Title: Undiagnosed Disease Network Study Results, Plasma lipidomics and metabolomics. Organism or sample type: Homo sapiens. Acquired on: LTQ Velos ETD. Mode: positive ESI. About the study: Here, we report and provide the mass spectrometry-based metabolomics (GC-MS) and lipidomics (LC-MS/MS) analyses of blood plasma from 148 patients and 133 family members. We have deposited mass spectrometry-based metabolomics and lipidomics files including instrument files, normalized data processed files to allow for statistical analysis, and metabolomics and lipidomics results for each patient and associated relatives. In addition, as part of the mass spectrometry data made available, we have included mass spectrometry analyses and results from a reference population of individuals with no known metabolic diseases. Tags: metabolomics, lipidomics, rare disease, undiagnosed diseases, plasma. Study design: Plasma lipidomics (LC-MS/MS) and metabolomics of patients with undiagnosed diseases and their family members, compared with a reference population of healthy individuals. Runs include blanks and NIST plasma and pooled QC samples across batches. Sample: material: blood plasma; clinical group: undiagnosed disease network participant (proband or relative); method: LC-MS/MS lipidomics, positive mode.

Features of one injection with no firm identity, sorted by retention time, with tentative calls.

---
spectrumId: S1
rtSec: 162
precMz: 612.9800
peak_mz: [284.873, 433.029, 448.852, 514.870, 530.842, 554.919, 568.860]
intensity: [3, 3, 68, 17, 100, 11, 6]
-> Likely inorganic or metal-containing ion.

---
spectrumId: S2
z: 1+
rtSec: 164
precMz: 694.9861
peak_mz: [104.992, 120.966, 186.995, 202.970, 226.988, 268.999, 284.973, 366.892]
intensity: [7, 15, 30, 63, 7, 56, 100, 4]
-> Likely inorganic or metal-containing ion.

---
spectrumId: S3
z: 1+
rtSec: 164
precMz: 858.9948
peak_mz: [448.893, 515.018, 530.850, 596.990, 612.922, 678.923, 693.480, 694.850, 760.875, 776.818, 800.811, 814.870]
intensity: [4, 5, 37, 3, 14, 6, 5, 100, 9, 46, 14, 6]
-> Likely salt cluster ion: C20H30O20Na10K+. This scan alone may not settle the call.

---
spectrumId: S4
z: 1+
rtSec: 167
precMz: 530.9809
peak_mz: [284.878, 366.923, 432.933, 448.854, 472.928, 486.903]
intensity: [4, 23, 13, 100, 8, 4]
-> Likely inorganic or metal-containing ion.

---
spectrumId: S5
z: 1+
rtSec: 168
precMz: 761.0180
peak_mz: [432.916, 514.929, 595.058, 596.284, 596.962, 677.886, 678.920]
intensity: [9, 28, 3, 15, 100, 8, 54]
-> Likely salt cluster ion: C18H27O18Na10+. This scan alone may not settle the call.

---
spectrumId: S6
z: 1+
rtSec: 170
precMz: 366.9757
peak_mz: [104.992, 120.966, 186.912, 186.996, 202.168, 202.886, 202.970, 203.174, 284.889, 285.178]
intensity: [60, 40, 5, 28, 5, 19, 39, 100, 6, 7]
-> Likely salt cluster ion: C8H12O8Na4K+.

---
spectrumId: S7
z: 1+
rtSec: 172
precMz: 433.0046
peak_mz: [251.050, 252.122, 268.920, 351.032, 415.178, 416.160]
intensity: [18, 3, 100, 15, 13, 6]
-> Likely salt cluster ion: C10H15O10Na6+. This scan alone may not settle the call.

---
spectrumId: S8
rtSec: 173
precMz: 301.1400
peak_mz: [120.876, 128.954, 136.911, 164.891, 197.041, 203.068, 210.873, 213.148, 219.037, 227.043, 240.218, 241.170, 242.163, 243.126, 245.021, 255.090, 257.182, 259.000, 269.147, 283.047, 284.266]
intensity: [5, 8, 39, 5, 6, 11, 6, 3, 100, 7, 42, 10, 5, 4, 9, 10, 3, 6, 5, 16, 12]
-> Tentative composition C16H22NaO4+. This scan alone may not settle the call. Some main peaks are unassigned, so the spectrum may be mixed.

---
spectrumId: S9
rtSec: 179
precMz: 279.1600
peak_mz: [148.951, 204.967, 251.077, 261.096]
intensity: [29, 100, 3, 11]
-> Tentative composition C16H23O4+. This scan alone may not settle the call. Some main peaks are unassigned, so the spectrum may be mixed.

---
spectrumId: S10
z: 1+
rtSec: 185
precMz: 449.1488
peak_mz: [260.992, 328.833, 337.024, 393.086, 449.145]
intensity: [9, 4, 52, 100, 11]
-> Ranked ion formulas (unconfirmed): C19H31O8P2+, score 0.18. Losses from the precursor: C4H8 to 393.086.

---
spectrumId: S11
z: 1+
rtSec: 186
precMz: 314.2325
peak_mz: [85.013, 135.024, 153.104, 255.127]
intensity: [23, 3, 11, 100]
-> Ion formula C17H32NO4+; adduct and structure open. This scan alone may not settle the call. Some main peaks are unassigned, so the spectrum may be mixed.

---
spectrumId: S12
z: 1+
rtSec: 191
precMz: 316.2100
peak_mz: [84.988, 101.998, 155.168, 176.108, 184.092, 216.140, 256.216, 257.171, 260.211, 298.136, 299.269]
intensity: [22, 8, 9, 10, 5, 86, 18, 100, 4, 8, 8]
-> Tentative composition C16H30NO5+. This scan alone may not settle the call. Some main peaks are unassigned, so the spectrum may be mixed.

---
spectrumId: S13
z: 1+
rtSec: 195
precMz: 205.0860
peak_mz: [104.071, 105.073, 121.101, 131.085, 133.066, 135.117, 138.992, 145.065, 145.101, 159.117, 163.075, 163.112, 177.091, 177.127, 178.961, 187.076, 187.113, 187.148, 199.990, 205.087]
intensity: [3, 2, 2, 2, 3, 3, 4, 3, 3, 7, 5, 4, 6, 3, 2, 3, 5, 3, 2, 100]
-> Tentative composition C12H13O3+.

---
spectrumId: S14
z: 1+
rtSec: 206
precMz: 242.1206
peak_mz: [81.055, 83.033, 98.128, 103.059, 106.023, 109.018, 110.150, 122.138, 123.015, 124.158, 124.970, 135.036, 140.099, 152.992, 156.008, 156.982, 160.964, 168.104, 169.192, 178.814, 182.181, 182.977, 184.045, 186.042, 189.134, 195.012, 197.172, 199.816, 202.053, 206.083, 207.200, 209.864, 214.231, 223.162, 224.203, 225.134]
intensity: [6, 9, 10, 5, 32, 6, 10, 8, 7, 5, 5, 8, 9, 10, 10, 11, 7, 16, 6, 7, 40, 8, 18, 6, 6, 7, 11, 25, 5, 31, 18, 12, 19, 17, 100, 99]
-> Tentative composition C12H20NO2S+. This scan alone may not settle the call. Some main peaks are unassigned, so the spectrum may be mixed.

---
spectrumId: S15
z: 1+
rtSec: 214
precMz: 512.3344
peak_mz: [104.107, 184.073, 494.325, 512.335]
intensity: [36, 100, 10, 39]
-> Tentatively the lipid LPC 16:0;O (C24H50NO8P, [M+H]+).
Peak formulas, by exact mass: 512.335: C24H51NO8P+ precursor; 494.325: C24H49NO7P+; 184.073: C5H15NO4P+; 104.107: C5H14NO+

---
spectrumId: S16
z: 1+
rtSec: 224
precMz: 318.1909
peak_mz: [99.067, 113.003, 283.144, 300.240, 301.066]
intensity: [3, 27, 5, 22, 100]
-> Tentative composition C15H28NO6+. This scan alone may not settle the call. Some main peaks are unassigned, so the spectrum may be mixed.
